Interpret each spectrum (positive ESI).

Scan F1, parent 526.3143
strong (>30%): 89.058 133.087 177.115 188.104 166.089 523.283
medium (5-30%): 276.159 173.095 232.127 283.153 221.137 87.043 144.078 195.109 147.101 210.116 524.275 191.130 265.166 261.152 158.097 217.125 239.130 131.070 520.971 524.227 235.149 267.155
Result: Best ion formula, uncertain: C24H49NO9P+. This spectrum alone may not be enough to confirm it. Retention time: 220 s.

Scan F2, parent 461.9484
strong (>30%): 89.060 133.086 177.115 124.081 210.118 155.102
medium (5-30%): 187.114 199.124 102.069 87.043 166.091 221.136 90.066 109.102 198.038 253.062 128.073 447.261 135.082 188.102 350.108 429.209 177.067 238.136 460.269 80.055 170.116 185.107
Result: Fragments with one fitting formula: 89.060 C4H9O2+. Commonly read as 89.060 (polyethylene glycol unit), though other structures fit. Retention time: 216 s.

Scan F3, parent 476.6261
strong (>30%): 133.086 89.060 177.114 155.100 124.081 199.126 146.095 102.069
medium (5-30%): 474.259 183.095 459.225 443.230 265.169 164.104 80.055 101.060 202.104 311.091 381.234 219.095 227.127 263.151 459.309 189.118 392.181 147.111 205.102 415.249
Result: Fragments with one fitting formula: 101.060 C5H9O2+, 89.060 C4H9O2+. Commonly read as 89.060 (polyethylene glycol unit), though other structures fit. Retention time: 218 s.

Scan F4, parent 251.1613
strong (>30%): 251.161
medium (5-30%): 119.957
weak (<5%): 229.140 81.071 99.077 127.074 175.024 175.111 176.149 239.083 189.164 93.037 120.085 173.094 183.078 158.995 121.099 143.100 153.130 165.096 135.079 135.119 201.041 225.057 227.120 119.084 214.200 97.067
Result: Best ion formula, uncertain: C13H24NaO3+. A better scan would help confirm this. Retention time: 221 s.

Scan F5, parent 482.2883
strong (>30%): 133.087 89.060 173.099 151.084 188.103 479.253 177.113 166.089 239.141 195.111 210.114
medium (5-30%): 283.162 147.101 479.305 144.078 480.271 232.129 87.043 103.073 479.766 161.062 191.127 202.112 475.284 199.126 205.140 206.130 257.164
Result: Best ion formula, uncertain: C29H40NO5+. Retention time: 216 s.

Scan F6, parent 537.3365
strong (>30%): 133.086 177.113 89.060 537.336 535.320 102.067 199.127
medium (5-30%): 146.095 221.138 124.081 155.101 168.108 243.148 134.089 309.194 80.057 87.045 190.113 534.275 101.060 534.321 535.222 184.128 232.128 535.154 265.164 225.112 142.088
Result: Best ion formula, uncertain: C27H54O6PS+. A better scan would help confirm this. Retention time: 223 s.

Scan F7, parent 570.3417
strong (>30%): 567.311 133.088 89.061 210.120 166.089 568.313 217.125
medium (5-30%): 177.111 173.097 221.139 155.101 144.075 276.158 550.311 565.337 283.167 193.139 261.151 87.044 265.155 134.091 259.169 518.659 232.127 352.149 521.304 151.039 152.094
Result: Fragments with one fitting formula: 87.044 C4H7O2+. Retention time: 223 s.

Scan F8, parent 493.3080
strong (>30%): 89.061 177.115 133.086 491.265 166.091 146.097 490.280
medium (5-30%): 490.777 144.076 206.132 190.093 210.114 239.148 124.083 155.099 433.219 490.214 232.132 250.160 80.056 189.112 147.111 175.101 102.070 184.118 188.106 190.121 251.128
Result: Fragments with one fitting formula: 146.097 C10H12N+. Retention time: 217 s.

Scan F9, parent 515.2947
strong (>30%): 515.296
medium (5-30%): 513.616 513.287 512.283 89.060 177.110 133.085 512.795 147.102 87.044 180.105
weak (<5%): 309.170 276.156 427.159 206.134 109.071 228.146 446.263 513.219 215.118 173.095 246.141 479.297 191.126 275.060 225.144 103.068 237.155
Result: Fragments with one fitting formula: 147.102 C7H15O3+, 89.060 C4H9O2+, 87.044 C4H7O2+. Commonly read as 89.060 (polyethylene glycol unit), though other structures fit. Retention time: 218 s.

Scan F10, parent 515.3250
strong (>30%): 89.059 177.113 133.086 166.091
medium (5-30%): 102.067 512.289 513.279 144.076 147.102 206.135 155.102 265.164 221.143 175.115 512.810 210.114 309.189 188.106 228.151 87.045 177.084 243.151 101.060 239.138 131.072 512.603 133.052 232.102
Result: C23H48NO11+; most likely C23H44O11 as [M+NH4]+. No structure assigned. What was isolated is the M+1 isotope of that ion. Retention time: 220 s.

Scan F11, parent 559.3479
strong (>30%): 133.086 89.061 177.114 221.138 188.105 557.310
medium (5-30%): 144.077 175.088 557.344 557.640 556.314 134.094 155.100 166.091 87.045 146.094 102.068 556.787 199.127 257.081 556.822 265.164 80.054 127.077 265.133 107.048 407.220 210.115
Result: Best ion formula, uncertain: C29H51O10+. A better scan would help confirm this. Retention time: 224 s.
Peak assignments: 87.045: C4H7O2+; 89.061: C4H9O2+; 107.048: C7H7O+; 221.138: C10H21O5+; 257.081: C15H13O4+; 265.164: C12H25O6+

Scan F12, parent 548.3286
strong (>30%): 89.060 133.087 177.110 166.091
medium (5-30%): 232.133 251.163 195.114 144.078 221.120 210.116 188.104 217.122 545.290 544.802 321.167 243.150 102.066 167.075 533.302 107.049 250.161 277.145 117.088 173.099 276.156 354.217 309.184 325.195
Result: Fragments with one fitting formula: 107.049 C7H7O+, 102.066 C3H8N3O+, 89.060 C4H9O2+. Commonly read as 89.060 (polyethylene glycol unit), though other structures fit. Retention time: 223 s.

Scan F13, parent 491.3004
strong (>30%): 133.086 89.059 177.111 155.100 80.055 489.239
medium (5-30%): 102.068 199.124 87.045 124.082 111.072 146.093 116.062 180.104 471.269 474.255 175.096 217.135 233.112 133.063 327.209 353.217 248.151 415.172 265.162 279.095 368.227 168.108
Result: Best ion formula, uncertain: C28H43O7+. A better scan would help confirm this. Retention time: 219 s.

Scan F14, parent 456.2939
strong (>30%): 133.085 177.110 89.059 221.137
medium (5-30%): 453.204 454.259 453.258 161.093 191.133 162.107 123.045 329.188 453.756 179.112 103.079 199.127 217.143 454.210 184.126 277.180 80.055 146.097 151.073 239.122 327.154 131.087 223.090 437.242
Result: Best ion formula, uncertain: C24H42NO7+. A better scan would help confirm this. Retention time: 223 s.

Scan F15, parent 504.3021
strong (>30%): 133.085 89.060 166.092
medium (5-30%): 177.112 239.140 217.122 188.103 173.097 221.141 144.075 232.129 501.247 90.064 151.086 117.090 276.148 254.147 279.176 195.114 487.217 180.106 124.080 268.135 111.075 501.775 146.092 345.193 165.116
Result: Ion formula C21H46NO12+; adduct and structure open. A better scan would help confirm this. Retention time: 218 s.
Peak assignments: 89.060: C4H9O2+; 117.090: C6H13O2+; 173.097: C12H13O+; 217.122: C14H17O2+; 221.141: C13H19NO2+•; 268.135: C17H18NO2+

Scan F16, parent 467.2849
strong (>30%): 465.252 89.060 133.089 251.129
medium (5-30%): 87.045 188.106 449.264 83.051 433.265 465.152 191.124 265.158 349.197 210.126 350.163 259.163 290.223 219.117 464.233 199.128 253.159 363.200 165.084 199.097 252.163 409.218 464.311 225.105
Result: Best ion formula, uncertain: C22H43O10+. A better scan would help confirm this. Some main peaks are unassigned, so the spectrum may be mixed. Retention time: 224 s.

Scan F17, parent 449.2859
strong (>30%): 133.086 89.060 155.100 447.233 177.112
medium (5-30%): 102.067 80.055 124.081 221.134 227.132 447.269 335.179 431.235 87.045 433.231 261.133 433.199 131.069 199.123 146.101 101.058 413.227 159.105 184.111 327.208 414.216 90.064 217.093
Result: Fragments with one fitting formula: 89.060 C4H9O2+, 87.045 C4H7O2+. Commonly read as 89.060 (polyethylene glycol unit), though other structures fit. Retention time: 215 s.

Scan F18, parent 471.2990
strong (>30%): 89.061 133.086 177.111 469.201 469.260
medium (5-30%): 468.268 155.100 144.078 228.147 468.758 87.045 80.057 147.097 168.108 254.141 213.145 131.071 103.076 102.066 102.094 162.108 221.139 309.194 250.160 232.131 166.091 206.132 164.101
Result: Fragments with one fitting formula: 102.066 C3H8N3O+, 87.045 C4H7O2+. Retention time: 216 s.

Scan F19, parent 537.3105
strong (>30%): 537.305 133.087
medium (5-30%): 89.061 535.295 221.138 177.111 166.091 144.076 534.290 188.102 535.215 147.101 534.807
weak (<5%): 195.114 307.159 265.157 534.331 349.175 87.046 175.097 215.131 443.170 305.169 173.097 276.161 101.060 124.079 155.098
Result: Fragments with one fitting formula: 101.060 C5H9O2+. Retention time: 221 s.
